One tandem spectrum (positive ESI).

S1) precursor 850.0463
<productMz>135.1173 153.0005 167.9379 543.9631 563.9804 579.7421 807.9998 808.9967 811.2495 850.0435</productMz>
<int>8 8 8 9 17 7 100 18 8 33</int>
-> Neutral losses: C3H6 to 807.9998. RT 0.5 min.

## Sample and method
MS platform: maXis
Study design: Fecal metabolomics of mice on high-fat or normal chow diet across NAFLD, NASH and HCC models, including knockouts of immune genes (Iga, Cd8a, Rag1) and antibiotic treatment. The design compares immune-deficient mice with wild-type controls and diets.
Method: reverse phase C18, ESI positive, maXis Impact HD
Run type: blank
Data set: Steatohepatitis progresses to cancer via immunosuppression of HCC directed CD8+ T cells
